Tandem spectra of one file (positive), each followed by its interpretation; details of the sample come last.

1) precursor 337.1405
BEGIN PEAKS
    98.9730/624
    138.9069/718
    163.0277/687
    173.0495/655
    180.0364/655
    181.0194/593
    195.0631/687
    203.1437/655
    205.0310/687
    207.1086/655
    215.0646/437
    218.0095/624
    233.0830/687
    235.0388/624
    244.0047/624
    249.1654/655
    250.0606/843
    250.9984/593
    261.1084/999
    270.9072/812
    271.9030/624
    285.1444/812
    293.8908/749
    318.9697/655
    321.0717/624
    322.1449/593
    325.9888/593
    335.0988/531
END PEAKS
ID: Best ion formula, uncertain: C19H22NaO4+. Another ion of the same compound would help confirm this. Retention 46 s.

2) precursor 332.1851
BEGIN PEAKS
    105.0337/289 [C7H5O+]
    106.0351/48
    149.0591/999 [C9H9O2+]
    150.0623/201
    222.0801/40
    312.1300/40
END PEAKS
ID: Best ion formula, uncertain: C19H26NO4+. Class: Benzene and substituted derivatives. A better scan would help confirm this. (p = 0.74). Retention 56 s.

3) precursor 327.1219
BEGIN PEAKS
    91.0545/135 [C7H7+]
    92.0570/115
    105.0714/102
    107.0472/106 [C7H7O+]
    122.8302/106
    123.0433/327 [C7H7O2+]
    123.0793/102 [C8H11O+]
    147.0427/291 [C9H7O2+]
    161.0264/111
    165.1285/111
    175.0387/999 [C10H7O3+]
    177.0556/401 [C10H9O3+]
    205.0504/356 [C11H9O4+]
    217.0498/410 [C12H9O4+]
    226.1689/119
    227.1274/115
    228.0662/119
    249.1264/119 [C18H17O+ loss of CH2O4]
    255.1836/115
    257.1693/111
    275.2006/131
    291.1670/111
    293.1655/106
    299.0904/135 [C17H15O5+ loss of C2H4]
    306.0896/111
    309.0742/172
    309.1687/131
    325.1612/307
END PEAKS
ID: Best ion formula, uncertain: C19H19O5+. A better scan would help confirm this. (p = 0.83). Retention 154 s.

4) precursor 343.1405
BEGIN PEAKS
    91.0487/44 [C2H7N2O2+]
    105.0332/220 [C7H5O+]
    110.0673/68
    123.0472/59
    130.0617/48
    137.0599/44 [C8H9O2+]
    141.0866/83
    151.0707/46 [C4H11N2O4+]
    153.1156/50
    155.0692/44 [C8H11O3+]
    163.0750/999 [C10H11O2+]
    164.0779/181
    167.0842/46 [C13H11+]
    181.0483/218
    183.0988/46
    199.0012/44
    202.1265/48
    211.1110/44 [C15H15O+]
    221.1209/50
    223.1299/102
    231.1056/46
    261.1860/48
    281.0505/48
    289.1473/46
    293.1724/48
    304.1377/50
    325.0905/70
    341.1917/137
END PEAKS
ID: Best ion formula, uncertain: C17H19N4O4+. A better scan would help confirm this. (p = 0.78). Retention 161 s.

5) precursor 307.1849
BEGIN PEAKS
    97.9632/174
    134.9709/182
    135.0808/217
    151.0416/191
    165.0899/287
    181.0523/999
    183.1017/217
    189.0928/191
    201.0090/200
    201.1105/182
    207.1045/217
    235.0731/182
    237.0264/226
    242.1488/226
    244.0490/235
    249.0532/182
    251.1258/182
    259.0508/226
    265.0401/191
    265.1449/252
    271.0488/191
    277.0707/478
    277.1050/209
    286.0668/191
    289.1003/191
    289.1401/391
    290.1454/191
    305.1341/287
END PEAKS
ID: Best ion formula, uncertain: C16H28NaO4+. The call may need more than this one scan. Retention 167 s.

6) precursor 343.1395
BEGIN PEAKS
    105.0332/223 [C7H5O+]
    109.0275/44 [C6H5O2+]
    155.0684/44 [C8H11O3+]
    163.0746/663 [C10H11O2+]
    164.0790/134
    181.0489/999
    182.0522/156
    199.0594/102 [C10H7N4O+]
    283.0822/49 [C14H11N4O3+ loss of C3H8O]
    325.0901/306
    326.0972/45
    341.1852/89
END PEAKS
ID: Best ion formula, uncertain: C17H19N4O4+. A better scan would help confirm this. (p = 0.80). Retention 171 s.

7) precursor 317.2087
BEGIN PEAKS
    87.9697/70
    97.0659/84 [C6H9O+]
    105.0345/261 [C7H5O+]
    107.0493/999 [C7H7O+]
    108.0522/182
    115.0535/67 [C9H7+]
    115.0770/70
    133.0659/168 [C9H9O+]
    135.1164/70 [C10H15+]
    147.0801/110 [C10H11O+]
    149.0595/956 [C9H9O2+]
    150.0628/252
    173.0971/72 [C12H13O+]
    175.1039/70
    176.1183/101
    183.0882/75
    187.1112/237 [C13H15O+]
    194.0735/90
    220.1067/321
    224.1171/84
    225.1498/70 [C13H21O3+ loss of C7H8]
    238.1471/70
    263.1595/104
    269.1111/75
    281.1675/93
    285.1686/72
    299.0970/75
    299.1448/84
END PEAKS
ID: Best ion formula, uncertain: C20H29O3+. A better scan would help confirm this. (p = 0.69). Retention 186 s.
Candidates for C20H28O3 [M+H]+, with the chance of each: CC(C)c1cc(C=O)c(C2(C)CCCC(C)(C)C2C=O)cc1O (24%); none of these (76%)

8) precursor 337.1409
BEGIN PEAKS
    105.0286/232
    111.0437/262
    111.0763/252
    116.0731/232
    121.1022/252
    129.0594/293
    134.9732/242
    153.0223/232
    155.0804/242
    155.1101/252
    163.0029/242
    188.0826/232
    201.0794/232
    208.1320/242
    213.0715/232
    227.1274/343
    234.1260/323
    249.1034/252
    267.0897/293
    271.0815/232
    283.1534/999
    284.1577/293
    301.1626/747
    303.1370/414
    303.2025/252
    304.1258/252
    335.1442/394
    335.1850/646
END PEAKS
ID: Best ion formula, uncertain: C19H22NaO4+. Another ion of the same compound would help confirm this. Retention 189 s.

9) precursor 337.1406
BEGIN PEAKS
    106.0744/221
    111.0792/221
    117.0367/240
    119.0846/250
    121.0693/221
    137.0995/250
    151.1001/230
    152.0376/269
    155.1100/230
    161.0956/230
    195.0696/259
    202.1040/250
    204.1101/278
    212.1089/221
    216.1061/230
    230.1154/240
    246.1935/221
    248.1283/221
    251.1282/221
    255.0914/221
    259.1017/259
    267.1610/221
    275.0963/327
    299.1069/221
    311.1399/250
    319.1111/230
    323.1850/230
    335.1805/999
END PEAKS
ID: Best ion formula, uncertain: C19H22NaO4+. Another ion of the same compound would help confirm this. Retention 210 s.

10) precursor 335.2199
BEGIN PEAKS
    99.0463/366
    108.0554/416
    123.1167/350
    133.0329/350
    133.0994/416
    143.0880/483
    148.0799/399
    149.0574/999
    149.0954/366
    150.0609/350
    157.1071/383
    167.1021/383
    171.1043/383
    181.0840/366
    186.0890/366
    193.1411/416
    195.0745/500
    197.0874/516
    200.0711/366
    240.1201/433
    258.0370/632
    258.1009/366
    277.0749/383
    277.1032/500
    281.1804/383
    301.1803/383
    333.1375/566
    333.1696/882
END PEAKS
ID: Best ion formula, uncertain: C20H31O4+. A better scan would help confirm this. Retention 223 s.

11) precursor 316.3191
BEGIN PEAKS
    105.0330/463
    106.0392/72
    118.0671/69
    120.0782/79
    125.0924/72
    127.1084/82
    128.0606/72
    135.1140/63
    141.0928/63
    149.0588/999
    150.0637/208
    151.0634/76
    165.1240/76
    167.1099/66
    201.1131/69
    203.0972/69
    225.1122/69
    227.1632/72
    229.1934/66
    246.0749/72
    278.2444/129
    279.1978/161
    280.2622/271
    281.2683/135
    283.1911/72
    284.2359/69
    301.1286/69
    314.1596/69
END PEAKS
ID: Best ion formula, uncertain: C19H42NO2+. A better scan would help confirm this. Retention 280 s.

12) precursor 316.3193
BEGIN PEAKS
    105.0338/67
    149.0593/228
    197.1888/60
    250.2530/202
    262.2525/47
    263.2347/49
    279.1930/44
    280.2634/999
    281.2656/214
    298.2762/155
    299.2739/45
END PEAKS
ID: Best ion formula, uncertain: C19H42NO2+. A better scan would help confirm this. Much of the strong signal is not assigned to this ion. Retention 282 s.

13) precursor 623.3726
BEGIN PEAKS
    123.0816/480 [C8H11O+]
    125.0965/350 [C8H13O+]
    153.8866/311
    173.0708/311 [C10H9N2O+]
    191.0085/311
    209.0779/999
    209.1291/311
    211.0937/311
    227.1234/584 [C7H19N2O6+]
    228.0630/337 [C13H10NO3+]
    259.1145/350
    274.9445/311
    286.1598/324 [C21H20N+]
    288.0564/311 [C7H14NO11+]
    300.1013/324 [C20H14NO2+]
    307.2348/402 [C18H31N2O2+]
    311.6696/415
    337.1176/480
    337.2401/428
    349.2034/428
    371.1088/324
    400.9034/337
    415.2148/389 [C17H35O11+]
    505.2676/337 [C23H41N2O10+]
    607.2910/337
    620.3489/337
    621.2941/506
    621.3927/428
END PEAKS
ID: Best ion formula, uncertain: C29H55N2O12+. Another ion of the same compound would help confirm this. (p = 0.73). Retention 303 s.

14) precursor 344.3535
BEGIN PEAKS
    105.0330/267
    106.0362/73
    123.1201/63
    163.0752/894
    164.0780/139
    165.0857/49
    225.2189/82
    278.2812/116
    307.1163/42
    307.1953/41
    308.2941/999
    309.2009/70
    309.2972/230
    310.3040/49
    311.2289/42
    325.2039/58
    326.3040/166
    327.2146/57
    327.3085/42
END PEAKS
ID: Best ion formula, uncertain: C21H46NO2+. A better scan would help confirm this. Much of the strong signal is not assigned to this ion. Retention 313 s.

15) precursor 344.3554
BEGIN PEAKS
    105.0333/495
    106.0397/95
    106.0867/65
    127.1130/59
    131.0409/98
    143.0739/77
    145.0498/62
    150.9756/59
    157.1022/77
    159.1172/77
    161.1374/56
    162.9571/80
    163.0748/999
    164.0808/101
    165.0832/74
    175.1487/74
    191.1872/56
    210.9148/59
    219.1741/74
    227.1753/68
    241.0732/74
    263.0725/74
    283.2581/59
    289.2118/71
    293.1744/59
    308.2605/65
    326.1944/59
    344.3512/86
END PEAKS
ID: Best ion formula, uncertain: C21H46NO2+. A better scan would help confirm this. Retention 352 s.

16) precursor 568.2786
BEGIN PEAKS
    105.0335/257 [C7H5O+]
    149.0596/999 [C9H9O2+]
    150.0618/53
    163.0714/42
    193.0861/523 [C11H13O3+]
    194.0891/91
    341.1037/488 [C12H21O11+]
    342.1028/124 [C11H20NO11+]
    343.1096/42
    565.3085/49
END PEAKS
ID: Best ion formula, uncertain: C28H42NO11+. (p = 0.56). Retention 361 s.

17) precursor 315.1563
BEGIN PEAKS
    105.0335/395 [C7H5O+]
    125.1036/51
    133.0995/48
    136.1352/58
    149.0595/999 [C9H9O2+]
    150.0634/142
    151.0685/51
    193.1578/51 [C13H21O+]
    199.1556/56
    211.1689/58 [C13H23O2+]
    235.2163/53
    253.1139/58
    279.0477/53
    281.2473/63
    290.1592/48
    298.2686/48
END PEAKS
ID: Best ion formula, uncertain: C17H24NaO4+. (p = 0.54). Retention 370 s.
Candidates for C17H24O4 [M+Na]+, with the chance of each: 2-octanoyloxyethyl benzoate, CCCCCCCC(=O)OCCOC(=O)c1ccccc1 (19%); 2-(2-ethylhexanoyloxy)ethyl benzoate, CCCCC(CC)C(=O)OCCOC(=O)c1ccccc1 (5%); none of these (76%)

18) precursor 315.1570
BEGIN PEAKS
    105.0331/156 [C7H5O+]
    105.0673/56
    106.0396/54
    119.0846/50 [C9H11+]
    134.0623/40
    140.1493/42
    149.0584/999 [C9H9O2+]
    150.0621/201
    167.1407/44 [C11H19O+]
    191.0003/50
    191.1734/46
    217.1918/44
    245.2258/44
    250.2279/56
    251.2006/42
    255.2121/44
    263.2357/87
    271.1239/46
    279.2104/44
    313.2136/42
END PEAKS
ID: Best ion formula, uncertain: C19H23O4+. A better scan would help confirm this. (p = 0.66). Retention 371 s.

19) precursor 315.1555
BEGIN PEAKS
    105.0332/281 [C7H5O+]
    109.1037/64
    117.0669/45
    125.1258/57
    127.1107/59 [C8H15O+]
    145.1240/55
    149.0588/999 [C9H9O2+]
    150.0627/205
    155.0828/57
    166.9995/52
    177.0086/69
    195.0470/62
    195.1136/50
    203.0464/48
    231.1390/55 [C15H19O2+ loss of C2H5NaO2]
    245.2431/45
    247.7965/50
    249.1567/55
    261.0513/62
    279.2261/48
    297.0612/45
END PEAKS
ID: Best ion formula, uncertain: C17H24NaO4+. (p = 0.54). Retention 377 s.
Candidates for C17H24O4 [M+Na]+, with the chance of each: 2-octanoyloxyethyl benzoate, CCCCCCCC(=O)OCCOC(=O)c1ccccc1 (19%); 2-(2-ethylhexanoyloxy)ethyl benzoate, CCCCC(CC)C(=O)OCCOC(=O)c1ccccc1 (5%); none of these (76%)

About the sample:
Organism: Homo sapiens
Instrument: maXis
Material: skin swab
Data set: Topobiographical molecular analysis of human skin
